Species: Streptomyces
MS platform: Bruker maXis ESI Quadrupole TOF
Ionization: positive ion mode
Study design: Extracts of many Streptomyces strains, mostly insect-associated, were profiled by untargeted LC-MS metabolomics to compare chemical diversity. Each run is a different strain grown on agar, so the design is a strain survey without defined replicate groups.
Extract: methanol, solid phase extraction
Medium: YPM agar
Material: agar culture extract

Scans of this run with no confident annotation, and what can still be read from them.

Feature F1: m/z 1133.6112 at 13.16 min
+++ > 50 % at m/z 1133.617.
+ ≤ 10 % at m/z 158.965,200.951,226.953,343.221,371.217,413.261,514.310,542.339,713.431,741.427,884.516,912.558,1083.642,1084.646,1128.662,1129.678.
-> The ion is C54H90N6NaO18+. This ion alone may not settle the call. (p = 0.97)

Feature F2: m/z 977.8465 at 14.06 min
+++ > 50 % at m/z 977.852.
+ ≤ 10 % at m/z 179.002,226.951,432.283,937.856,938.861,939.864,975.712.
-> Reads as siloxane background ion. This scan alone may not settle the call. (p = 0.93)

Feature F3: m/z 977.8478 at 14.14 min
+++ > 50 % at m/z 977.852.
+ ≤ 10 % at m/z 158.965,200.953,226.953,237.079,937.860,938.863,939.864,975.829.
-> Reads as siloxane background ion. This scan alone may not settle the call. (p = 0.93)

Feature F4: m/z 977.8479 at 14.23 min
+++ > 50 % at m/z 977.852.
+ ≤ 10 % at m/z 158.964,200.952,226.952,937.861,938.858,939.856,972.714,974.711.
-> Reads as siloxane background ion. This scan alone may not settle the call. (p = 0.93)

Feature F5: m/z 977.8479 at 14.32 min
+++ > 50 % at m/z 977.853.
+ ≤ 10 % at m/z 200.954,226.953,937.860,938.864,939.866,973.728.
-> Reads as siloxane background ion. This scan alone may not settle the call. (p = 0.93)

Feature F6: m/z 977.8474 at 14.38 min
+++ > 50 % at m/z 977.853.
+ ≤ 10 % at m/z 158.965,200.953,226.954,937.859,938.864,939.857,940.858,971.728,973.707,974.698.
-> Reads as siloxane background ion. This scan alone may not settle the call. (p = 0.93)

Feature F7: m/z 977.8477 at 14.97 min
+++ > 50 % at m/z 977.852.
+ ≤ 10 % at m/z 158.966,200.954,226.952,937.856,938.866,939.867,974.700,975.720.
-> Reads as siloxane background ion. This scan alone may not settle the call. (p = 0.93)

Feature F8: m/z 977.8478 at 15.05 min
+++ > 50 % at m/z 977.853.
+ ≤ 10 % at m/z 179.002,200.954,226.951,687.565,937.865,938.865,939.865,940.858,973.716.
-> Reads as siloxane background ion. This scan alone may not settle the call. (p = 0.93)

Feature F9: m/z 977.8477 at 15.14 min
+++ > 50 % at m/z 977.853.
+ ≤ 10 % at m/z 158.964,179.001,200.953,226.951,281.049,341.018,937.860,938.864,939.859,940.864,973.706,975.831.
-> Reads as siloxane background ion. This scan alone may not settle the call. (p = 0.93)

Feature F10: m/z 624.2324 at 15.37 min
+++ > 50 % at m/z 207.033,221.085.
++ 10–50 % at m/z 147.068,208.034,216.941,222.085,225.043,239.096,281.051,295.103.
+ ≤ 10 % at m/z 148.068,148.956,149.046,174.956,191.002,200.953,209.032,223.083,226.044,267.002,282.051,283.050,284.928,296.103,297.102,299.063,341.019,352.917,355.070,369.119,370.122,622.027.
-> Reads as siloxane background ion. (p = 0.95)
